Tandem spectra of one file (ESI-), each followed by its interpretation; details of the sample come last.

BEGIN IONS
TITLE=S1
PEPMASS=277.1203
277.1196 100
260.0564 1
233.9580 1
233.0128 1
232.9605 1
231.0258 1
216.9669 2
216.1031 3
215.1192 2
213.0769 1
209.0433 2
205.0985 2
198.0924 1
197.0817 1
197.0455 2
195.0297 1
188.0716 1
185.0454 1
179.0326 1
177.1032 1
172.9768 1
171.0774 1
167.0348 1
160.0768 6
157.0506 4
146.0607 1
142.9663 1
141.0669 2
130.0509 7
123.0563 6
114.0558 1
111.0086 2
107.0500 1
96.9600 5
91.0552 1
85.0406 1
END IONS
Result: Assigned ions: 130.0509 C5H8NO3-, 123.0563 C6H7N2O-. [M-H]- of C14H18N2O4; a weak lead is NC(Cc1ccccc1)C(=O)N1CC(O)CC1C(=O)O or something close to it. Likely class: Carboxylic acids and derivatives. Collision energy 15.
Possible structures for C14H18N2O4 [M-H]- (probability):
  NC(Cc1ccccc1)C(=O)N1CC(O)CC1C(=O)O: 0.29
  none of these: 0.71

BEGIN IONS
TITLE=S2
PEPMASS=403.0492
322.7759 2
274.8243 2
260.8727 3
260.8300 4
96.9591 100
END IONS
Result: Formula candidates: C19H15O8S- 0.11. Collision energy 50.

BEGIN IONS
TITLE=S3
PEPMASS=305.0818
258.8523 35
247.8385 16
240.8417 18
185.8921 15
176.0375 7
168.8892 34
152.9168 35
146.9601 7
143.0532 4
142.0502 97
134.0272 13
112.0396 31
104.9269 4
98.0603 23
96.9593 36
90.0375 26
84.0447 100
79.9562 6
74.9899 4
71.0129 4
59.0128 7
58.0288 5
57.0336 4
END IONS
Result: Main product ions: 142.0502 C6H8NO3-, 112.0396 C5H6NO2-, 96.9593 HO4S-, 84.0447 C4H6NO-. C11H17N2O6S-; most likely C11H18N2O6S as [M-H]-. No structure assigned. Likely class: Carboxylic acids and derivatives. Collision energy 50.

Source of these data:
Organism listed for the study: Homo sapiens
Study: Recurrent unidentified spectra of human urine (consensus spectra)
